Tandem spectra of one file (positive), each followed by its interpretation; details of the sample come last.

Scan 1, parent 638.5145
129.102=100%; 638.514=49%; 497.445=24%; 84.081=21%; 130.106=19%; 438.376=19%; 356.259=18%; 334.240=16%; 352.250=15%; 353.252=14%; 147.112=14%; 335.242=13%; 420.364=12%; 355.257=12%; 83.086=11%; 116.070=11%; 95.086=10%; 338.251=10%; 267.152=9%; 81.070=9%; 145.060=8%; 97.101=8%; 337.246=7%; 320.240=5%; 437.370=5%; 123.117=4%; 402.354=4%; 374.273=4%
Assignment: Likely formula C37H68N2O6 ([M+H]+, ion C37H69N2O6+). The selected precursor is its M+1 isotope peak. Retention time: 26.8 min.

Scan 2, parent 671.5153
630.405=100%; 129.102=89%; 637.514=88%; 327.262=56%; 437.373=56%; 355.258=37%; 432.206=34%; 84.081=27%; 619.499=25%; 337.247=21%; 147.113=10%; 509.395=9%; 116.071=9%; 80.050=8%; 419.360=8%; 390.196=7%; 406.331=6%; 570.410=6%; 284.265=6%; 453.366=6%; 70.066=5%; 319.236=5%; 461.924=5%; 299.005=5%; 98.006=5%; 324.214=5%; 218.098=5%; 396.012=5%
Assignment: By mass alone: 147.113 C6H15N2O2+, 129.102 C6H13N2O+, 116.071 C5H10NO2+, 84.081 C5H10N+, 80.050 C5H6N+, 70.066 C4H8N+. Retention time: 26.8 min.

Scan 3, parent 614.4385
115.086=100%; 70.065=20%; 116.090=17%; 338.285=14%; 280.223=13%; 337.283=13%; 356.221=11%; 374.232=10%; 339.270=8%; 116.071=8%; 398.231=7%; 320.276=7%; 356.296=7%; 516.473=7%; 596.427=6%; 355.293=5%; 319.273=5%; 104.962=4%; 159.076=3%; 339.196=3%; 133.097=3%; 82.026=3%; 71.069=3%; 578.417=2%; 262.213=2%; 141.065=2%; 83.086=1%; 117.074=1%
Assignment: Tentative composition C35H61NNaO6+. Another ion of the same compound would help confirm this. Some main peaks are unassigned, so the spectrum may be mixed. Retention time: 26.8 min.

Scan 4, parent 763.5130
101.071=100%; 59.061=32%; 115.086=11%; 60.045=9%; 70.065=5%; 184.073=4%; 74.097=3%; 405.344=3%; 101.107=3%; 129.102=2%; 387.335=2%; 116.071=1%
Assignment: By mass alone: 115.086 C5H11N2O+, 101.071 C4H9N2O+, 60.045 C2H6NO+, 59.061 C2H7N2+. Retention time: 26.9 min.

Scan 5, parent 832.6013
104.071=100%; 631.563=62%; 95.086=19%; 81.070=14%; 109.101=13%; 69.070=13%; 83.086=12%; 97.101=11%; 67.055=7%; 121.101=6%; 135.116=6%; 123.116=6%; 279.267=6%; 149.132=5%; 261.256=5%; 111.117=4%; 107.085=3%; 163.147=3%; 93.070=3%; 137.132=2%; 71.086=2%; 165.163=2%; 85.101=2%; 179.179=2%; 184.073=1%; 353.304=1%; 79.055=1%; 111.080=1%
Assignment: By mass alone: 149.132 C11H17+, 135.116 C10H15+, 123.116 C9H15+, 121.101 C9H13+, 109.101 C8H13+, 104.071 C4H10NO2+, 97.101 C7H13+, 95.086 C7H11+, 83.086 C6H11+, 81.070 C6H9+, 69.070 C5H9+, 67.055 C5H7+. Retention time: 26.9 min.

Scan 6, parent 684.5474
294.241=100% = C18H32NO2+; 237.221=79% = C16H29O+; 145.060=70% = C5H9N2O3+; 359.026=67%; 266.247=59% = C17H32NO+; 106.050=55% = C3H8NO3+; 381.273=46% = C21H37N2O4+; 91.057=32%; 399.284=30% = C21H39N2O5+; 355.068=25%; 312.254=25% = C18H34NO3+; 73.047=20%; 225.042=19%; 239.094=12% = C15H13NO2+•; 167.055=11% = C5H11O6+; 60.045=11% = C2H6NO+; 583.425=10%; 285.009=9%; 163.071=8% = C5H11N2O4+; 97.101=8% = C7H13+; 299.060=8%; 88.040=7% = C3H6NO2+; 114.073=7%; 560.339=6%; 223.064=6%; 275.079=5%; 219.210=5% = C16H27+; 554.294=5%
Assignment: [M+NH4]+ of C38H70N2O7; a weak lead is CCCCCCCCC=CCCCCCCCC(=O)OC(CCCCCCC)CCCCCCC(=O)NCC(=O)NC(CO)C(=O)O or something close to it. Likely class: Carboxylic acids and derivatives. Retention time: 26.9 min.

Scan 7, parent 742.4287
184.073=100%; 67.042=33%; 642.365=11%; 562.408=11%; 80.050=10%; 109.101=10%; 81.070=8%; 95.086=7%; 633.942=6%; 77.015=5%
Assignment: By mass alone: 109.101 C8H13+, 95.086 C7H11+, 81.070 C6H9+, 80.050 C5H6N+. Retention time: 26.9 min.

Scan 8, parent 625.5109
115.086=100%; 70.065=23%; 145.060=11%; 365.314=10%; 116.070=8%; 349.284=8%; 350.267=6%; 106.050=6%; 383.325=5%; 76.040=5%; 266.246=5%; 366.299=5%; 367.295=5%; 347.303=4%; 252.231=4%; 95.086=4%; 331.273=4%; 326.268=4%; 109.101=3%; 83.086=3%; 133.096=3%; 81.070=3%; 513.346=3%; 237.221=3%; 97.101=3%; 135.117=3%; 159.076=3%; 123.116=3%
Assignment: By mass alone: 145.060 C5H9N2O3+, 116.070 C5H10NO2+, 115.086 C5H11N2O+, 106.050 C3H8NO3+, 76.040 C2H6NO2+, 70.065 C4H8N+. Ranked ion formulas (unconfirmed): C36H69N2O6+ (score 0.44, explains 92%). Retention time: 26.9 min.

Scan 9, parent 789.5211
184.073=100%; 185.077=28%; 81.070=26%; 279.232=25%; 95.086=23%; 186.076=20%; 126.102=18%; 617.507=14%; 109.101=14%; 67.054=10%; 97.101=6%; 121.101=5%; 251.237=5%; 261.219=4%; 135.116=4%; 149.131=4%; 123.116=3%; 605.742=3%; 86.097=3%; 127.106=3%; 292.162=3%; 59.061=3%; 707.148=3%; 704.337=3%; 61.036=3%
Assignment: By mass alone: 126.102 C6H12N3+, 109.101 C8H13+, 97.101 C7H13+, 95.086 C7H11+, 81.070 C6H9+, 67.054 C5H7+. Retention time: 26.9 min.

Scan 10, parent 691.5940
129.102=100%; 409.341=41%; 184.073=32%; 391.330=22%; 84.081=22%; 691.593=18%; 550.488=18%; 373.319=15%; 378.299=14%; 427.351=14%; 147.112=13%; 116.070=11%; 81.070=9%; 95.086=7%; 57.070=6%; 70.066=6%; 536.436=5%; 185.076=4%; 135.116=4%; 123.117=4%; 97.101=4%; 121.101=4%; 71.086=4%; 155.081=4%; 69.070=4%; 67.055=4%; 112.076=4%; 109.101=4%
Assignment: By mass alone: 147.112 C6H15N2O2+, 129.102 C6H13N2O+, 116.070 C5H10NO2+, 95.086 C7H11+, 84.081 C5H10N+, 81.070 C6H9+, 70.066 C4H8N+, 57.070 C4H9+. Retention time: 26.9 min.

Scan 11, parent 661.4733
661.473=100% = C36H66N2NaO7+ precursor; 574.442=32% = C33H61NNaO5+ loss of C3H5NO2; 421.266=20% = C21H38N2NaO5+; 643.464=11% = C36H64N2NaO6+ loss of H2O; 128.032=5% = C3H7NNaO3+; 605.372=5%; 556.432=5% = C33H59NNaO4+; 334.235=4% = C18H33NNaO3+; 183.043=4% = C12H7O2+; 528.436=3% = C32H59NNaO3+; 184.073=2% = C10H11NNaO+; 403.255=2% = C21H36N2NaO4+; 599.475=2% = C35H64N2NaO4+ loss of CH2O3; 266.248=2% = C17H32NO+; 549.313=1%; 312.253=1%; 584.573=1%; 110.021=1%; 646.961=1%; 51.905=1%; 53.999=1%; 126.022=1%; 56.962=1%; 70.918=1%; 67.927=1%
Assignment: [M+Na]+ of C36H66N2O7; a weak lead is CC(C)CCCCCCCC=CCCC(=O)OC(CCCCCCCCCCC(C)C)CC(=O)NCC(=O)NC(CO)C(=O)O or something close to it. Likely class: Carboxylic acids and derivatives. Retention time: 26.9 min.
Possible structures for C36H66N2O7 [M+Na]+ (probability): 0.32 CC(C)CCCCCCCC=CCCC(=O)OC(CCCCCCCCCCC(C)C)CC(=O)NCC(=O)NC(CO)C(=O)O; 0.13 CCCCCC=CCCCCCCCC(=O)OC(CCCCCCCC)CCCCCCC(=O)NCC(=O)NC(CO)C(=O)O; 0.55 something else

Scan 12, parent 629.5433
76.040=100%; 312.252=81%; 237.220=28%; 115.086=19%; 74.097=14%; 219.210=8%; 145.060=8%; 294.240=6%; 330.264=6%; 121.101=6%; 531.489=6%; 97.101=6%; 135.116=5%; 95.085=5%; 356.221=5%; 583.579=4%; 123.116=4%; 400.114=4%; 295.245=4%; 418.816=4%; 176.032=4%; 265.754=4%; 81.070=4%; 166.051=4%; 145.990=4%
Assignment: Ranked ion formulas (unconfirmed): C36H73N2O6+ (score 0.73, explains 77%). Under C36H73N2O6+: main product ions: 531.489 C34H63N2O2+, 330.264 C18H36NO4+, 312.252 C18H34NO3+, 237.220 C16H29O+, 219.210 C16H27+, 145.060 C5H9N2O3+, 135.116 C10H15+, 123.116 C9H15+, 121.101 C9H13+, 115.086 C5H11N2O+, 97.101 C7H13+, 95.085 C7H11+, 76.040 C2H6NO2+, 74.097 C4H12N+. Retention time: 26.9 min.

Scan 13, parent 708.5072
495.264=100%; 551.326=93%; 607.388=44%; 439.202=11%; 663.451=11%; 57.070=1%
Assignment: Losses from the precursor: C2H7N to 663.451. Ranked ion formulas (unconfirmed): C44H71NO4P+ (score 0.10, explains 100%). Retention time: 26.9 min.

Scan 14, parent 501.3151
145.060=100% = C5H9N2O3+; 237.220=89% = C16H29O+; 294.241=45% = C18H32NO2+; 266.247=36% = C17H32NO+; 381.273=36% = C21H37N2O4+; 106.050=16% = C3H8NO3+; 219.211=12% = C16H27+; 97.101=8% = C7H13+; 399.283=8%; 123.117=7% = C9H15+; 60.045=5% = C2H6NO+; 81.070=4% = C6H9+; 83.086=4% = C6H11+; 121.101=3%; 149.132=3%; 483.304=3%; 135.117=3%; 95.086=3%; 85.029=3%; 125.132=2%; 68.071=2%; 109.101=2%; 68.074=2%; 397.023=2%; 229.080=2%; 253.977=2%; 85.065=2%; 111.087=2%
Assignment: Likely formula C25H44N2O8 ([M+H]+, ion C25H45N2O8+). Retention time: 27.0 min.

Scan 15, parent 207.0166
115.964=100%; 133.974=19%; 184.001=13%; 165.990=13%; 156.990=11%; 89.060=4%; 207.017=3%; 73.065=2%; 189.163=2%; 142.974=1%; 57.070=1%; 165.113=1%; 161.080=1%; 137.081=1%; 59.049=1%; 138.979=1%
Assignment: Likely inorganic or metal-containing ion. This scan alone may not settle the call. Retention time: 27.0 min.

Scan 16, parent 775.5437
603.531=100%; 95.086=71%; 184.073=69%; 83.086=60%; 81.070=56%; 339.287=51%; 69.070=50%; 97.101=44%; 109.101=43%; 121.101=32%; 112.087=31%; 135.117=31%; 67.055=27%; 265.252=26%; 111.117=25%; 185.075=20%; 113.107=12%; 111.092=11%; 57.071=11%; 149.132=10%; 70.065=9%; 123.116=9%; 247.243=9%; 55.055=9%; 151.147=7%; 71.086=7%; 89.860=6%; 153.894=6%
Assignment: By mass alone: 151.147 C11H19+, 149.132 C11H17+, 135.117 C10H15+, 123.116 C9H15+, 121.101 C9H13+, 113.107 C6H13N2+, 112.087 C5H10N3+, 111.117 C8H15+, 111.092 C6H11N2+, 109.101 C8H13+, 97.101 C7H13+, 95.086 C7H11+, 83.086 C6H11+, 81.070 C6H9+, 71.086 C5H11+, 70.065 C4H8N+, 69.070 C5H9+, 67.055 C5H7+, 55.055 C4H7+. Retention time: 27.0 min.

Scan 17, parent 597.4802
115.086=100% = C5H11N2O+; 130.049=43% = C5H8NO3+; 70.065=35% = C4H8N+; 88.040=20% = C3H6NO2+; 133.060=19% = C4H9N2O3+; 129.065=15% = C5H9N2O2+; 147.076=14% = C5H11N2O3+; 240.231=13% = C15H30NO+; 87.055=13% = C3H7N2O+; 83.086=12% = C6H11+; 84.044=10% = C4H6NO+; 337.283=10%; 352.246=10%; 237.220=9%; 351.300=9% = C21H39N2O2+; 135.116=6% = C10H15+; 116.071=6% = C5H10NO2+; 109.101=5% = C8H13+; 74.097=5% = C4H12N+; 101.071=5% = C4H9N2O+; 95.086=5% = C7H11+; 81.070=5% = C6H9+; 369.310=5% = C21H41N2O3+; 149.132=5% = C11H17+; 254.247=5% = C16H32NO+; 352.283=4% = C21H38NO3+; 97.101=4% = C7H13+; 333.292=4%
Assignment: Tentative composition C34H65N2O6+. Retention time: 27.0 min.

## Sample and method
Source: Leeuwenhoekiella aequorea
Instrument: Q Exactive Plus
Preparation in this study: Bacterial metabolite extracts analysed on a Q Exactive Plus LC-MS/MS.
Setting: Wadden Sea isolate
Material: bacterial metabolite extract
Data set: microbeMASST submission MPI Bremen
